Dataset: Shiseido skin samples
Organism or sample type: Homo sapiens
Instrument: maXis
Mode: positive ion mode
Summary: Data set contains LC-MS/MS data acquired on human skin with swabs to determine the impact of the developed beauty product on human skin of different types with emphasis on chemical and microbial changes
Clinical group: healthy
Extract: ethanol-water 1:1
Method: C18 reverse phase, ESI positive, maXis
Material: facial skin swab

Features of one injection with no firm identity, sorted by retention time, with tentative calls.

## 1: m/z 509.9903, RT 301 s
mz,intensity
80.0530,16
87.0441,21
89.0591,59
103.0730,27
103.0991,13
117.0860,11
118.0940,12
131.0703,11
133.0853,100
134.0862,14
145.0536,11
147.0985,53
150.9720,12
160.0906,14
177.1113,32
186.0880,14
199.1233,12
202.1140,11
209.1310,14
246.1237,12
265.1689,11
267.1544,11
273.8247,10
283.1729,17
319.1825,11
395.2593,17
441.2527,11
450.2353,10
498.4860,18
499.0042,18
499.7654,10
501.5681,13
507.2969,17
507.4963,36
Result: Fragments with one fitting formula: 103.0991 C3H11N4+, 89.0591 C4H9O2+, 87.0441 C4H7O2+. Commonly read as 89.0591 (polyethylene glycol unit), though other structures fit. No formula scored well. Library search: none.

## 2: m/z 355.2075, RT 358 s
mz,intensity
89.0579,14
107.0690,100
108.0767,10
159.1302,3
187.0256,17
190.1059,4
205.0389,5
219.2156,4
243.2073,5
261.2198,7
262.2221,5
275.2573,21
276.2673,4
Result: Fragments with one fitting formula: 107.0690 C4H11O3+, 89.0579 C4H9O2+. No formula scored well. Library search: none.

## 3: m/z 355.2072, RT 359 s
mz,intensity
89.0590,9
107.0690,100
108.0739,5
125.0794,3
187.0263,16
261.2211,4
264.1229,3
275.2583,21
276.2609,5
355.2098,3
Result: Fragments with one fitting formula: 107.0690 C4H11O3+, 89.0590 C4H9O2+. No formula scored well. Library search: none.

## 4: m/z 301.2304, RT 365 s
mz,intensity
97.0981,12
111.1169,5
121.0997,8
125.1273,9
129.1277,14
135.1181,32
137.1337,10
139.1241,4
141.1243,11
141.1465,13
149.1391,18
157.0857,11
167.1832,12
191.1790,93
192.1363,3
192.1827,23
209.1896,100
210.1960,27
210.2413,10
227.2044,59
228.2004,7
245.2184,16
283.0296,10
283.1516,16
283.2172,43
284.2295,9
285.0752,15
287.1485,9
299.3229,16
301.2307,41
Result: Fragments with one fitting formula: 149.1391 C5H17N4O+, 137.1337 C10H17+, 135.1181 C10H15+. No formula scored well. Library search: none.

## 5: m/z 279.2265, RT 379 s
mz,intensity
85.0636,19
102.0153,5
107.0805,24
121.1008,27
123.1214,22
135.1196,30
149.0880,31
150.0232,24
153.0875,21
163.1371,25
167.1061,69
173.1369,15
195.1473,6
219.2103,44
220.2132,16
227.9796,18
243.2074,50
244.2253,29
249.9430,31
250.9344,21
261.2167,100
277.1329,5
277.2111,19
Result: Mass differences fit H2O to 261.2167, 2 H2O to 243.2074. Ranked ion formulas (unconfirmed): C13H31N2O4+ (score 0.51, explains 46%). The first would be C13H30N2O4 as [M+H]+. Assuming C13H31N2O4+: peaks explained: 261.2167 C13H29N2O3+, 243.2074 C13H27N2O2+, 195.1473 C11H19N2O+, 153.0875 C4H13N2O4+, 121.1008 C9H13+, 107.0805 C3H11N2O2+, 85.0636 C5H9O+. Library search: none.

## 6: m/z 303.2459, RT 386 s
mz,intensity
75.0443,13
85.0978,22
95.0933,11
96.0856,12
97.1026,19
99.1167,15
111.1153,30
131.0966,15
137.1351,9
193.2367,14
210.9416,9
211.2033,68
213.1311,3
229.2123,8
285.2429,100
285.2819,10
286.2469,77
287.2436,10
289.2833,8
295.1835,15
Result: Fragments with one fitting formula: 111.1153 C8H15+, 99.1167 C7H15+, 97.1026 C7H13+, 75.0443 C3H7O2+. No formula scored well. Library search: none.

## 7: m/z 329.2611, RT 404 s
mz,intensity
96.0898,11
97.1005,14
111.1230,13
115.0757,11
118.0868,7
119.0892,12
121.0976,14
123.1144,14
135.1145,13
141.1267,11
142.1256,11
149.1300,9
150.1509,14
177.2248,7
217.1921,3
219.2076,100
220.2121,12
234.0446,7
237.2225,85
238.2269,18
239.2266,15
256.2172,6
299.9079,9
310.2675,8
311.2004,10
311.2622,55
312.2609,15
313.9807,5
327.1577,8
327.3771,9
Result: Fragments with one fitting formula: 118.0868 C5H12NO2+, 97.1005 C7H13+. No formula scored well. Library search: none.

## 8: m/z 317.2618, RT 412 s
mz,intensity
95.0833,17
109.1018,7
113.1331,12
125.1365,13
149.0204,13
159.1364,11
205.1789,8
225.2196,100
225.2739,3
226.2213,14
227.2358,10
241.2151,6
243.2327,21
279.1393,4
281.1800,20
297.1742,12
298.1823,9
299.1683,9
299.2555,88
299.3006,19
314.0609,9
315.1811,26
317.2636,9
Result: Fragments with one fitting formula: 113.1331 C8H17+, 109.1018 C8H13+. No formula scored well. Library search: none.

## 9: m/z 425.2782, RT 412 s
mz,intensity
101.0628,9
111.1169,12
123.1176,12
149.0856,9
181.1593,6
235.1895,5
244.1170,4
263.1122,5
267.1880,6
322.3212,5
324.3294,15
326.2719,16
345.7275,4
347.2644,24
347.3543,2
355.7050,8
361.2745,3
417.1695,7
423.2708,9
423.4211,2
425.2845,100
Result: Fragments with one fitting formula: 123.1176 C9H15+, 111.1169 C8H15+. No formula scored well. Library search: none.

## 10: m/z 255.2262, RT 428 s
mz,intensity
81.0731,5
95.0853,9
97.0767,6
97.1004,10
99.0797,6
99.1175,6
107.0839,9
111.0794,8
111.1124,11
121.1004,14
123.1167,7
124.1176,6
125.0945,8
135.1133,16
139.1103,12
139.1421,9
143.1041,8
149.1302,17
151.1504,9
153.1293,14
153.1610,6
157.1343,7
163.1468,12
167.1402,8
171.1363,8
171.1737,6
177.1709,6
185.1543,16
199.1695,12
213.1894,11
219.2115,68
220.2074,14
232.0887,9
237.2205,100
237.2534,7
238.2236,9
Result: No formula scored well. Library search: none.

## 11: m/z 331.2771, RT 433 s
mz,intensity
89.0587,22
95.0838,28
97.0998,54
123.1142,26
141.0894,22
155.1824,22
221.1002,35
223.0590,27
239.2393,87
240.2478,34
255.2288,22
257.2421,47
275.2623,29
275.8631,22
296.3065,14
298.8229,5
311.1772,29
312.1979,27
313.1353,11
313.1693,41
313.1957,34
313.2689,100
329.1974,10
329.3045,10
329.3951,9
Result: Mass differences fit H2O to 313.2689. Fragments with one fitting formula: 97.0998 C7H13+, 89.0587 C4H9O2+. Commonly read as 89.0587 (polyethylene glycol unit), though other structures fit. Ranked ion formulas (unconfirmed): C19H40O2P+ (score 0.23, explains 46%). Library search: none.

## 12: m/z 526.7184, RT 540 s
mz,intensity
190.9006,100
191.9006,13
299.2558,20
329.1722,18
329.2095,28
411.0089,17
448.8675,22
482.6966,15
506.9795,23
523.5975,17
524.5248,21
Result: Likely inorganic or metal-containing ion. A better scan would help confirm this. Estimated probability 0.51.

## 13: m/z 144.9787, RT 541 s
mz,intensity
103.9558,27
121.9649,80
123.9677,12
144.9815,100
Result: Likely inorganic or metal-containing ion. A better scan would help confirm this. Estimated probability 0.74.

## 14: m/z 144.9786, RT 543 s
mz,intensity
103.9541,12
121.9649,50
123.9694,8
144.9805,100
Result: Likely inorganic or metal-containing ion. A better scan would help confirm this. Estimated probability 0.76.

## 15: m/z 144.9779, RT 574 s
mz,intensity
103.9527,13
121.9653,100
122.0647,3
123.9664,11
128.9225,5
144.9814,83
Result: Likely inorganic or metal-containing ion. A better scan would help confirm this. Estimated probability 0.78.

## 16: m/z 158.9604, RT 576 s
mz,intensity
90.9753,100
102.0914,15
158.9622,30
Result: Likely inorganic or metal-containing ion. A better scan would help confirm this. Estimated probability 0.77.
